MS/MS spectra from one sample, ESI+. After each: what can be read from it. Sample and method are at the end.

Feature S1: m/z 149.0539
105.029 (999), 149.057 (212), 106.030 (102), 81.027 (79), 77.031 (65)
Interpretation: Ion formula probably C4H9N2O4+. A better scan would help confirm this. Elutes at 0.1 min.
Peak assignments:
m/z 105.029 C2H5N2O3+ loss of C2H4O

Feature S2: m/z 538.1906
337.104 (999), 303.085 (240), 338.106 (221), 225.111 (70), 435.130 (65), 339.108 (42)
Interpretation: Tentative formulas, best first: C23H33NNaO12+ (92% of fragment height). Elutes at 2.1 min.

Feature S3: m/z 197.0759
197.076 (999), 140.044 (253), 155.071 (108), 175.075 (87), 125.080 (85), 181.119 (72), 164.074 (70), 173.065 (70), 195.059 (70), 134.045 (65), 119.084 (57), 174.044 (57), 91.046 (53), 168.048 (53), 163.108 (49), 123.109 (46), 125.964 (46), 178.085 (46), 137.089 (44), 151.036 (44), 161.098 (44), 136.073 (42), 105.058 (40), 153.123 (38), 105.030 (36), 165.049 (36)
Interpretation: Losses from the precursor: CH4O to 165.049, HCl to 161.098. Elutes at 2.5 min.

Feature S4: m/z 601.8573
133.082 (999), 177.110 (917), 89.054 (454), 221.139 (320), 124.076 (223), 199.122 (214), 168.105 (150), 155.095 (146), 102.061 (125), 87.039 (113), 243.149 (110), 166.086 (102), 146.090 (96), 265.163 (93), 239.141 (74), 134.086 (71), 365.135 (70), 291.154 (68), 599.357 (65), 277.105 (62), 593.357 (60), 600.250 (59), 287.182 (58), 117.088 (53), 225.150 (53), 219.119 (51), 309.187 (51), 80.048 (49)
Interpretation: Fragments with one fitting formula: 146.090 C5H12N3O2+, 124.076 C7H10NO+. Elutes at 3.0 min.

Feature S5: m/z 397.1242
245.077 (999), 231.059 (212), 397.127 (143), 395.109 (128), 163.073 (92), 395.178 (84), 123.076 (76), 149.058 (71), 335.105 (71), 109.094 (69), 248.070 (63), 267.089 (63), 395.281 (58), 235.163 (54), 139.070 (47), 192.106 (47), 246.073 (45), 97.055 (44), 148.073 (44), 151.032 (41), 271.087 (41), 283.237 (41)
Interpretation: Ion formula probably C20H22NaO7+. A better scan would help confirm this. Elutes at 4.3 min.
Peak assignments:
m/z 397.127 precursor
m/z 245.077 C12H14NaO4+ loss of C8H8O3
m/z 163.073 C8H12NaO2+
m/z 123.076 C6H12NaO+

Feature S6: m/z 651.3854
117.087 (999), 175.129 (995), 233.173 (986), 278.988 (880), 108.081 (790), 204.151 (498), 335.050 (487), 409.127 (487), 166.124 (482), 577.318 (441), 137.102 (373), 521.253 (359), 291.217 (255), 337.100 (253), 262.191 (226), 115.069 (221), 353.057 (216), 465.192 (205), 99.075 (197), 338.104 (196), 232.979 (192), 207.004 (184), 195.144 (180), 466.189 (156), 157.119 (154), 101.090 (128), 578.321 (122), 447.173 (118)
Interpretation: Fragments with one fitting formula: 166.124 C10H16NO+, 108.081 C7H10N+. Elutes at 5.6 min.

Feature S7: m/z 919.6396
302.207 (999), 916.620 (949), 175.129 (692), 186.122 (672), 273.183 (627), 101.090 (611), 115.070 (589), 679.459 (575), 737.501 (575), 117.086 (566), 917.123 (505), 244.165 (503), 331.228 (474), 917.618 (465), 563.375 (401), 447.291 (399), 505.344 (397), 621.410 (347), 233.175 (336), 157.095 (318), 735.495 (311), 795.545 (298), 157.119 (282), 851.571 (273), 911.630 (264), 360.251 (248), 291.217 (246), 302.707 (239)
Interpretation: Losses from the precursor: C5H8 to 851.571. Elutes at 7.0 min.

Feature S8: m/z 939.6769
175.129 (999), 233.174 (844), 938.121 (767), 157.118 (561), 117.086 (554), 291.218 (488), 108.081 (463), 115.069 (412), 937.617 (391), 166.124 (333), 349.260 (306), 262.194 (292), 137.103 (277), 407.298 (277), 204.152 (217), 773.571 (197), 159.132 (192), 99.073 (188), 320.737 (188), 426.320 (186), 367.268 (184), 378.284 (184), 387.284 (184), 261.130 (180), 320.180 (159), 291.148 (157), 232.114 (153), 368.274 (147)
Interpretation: Fragments with one fitting formula: 166.124 C10H16NO+, 108.081 C7H10N+. Elutes at 7.2 min.

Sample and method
Organism: Homo sapiens
Mass spectrometer: maXis
Material: skin
Clinical group: healthy
Dataset: DrugMetabolism
Accession: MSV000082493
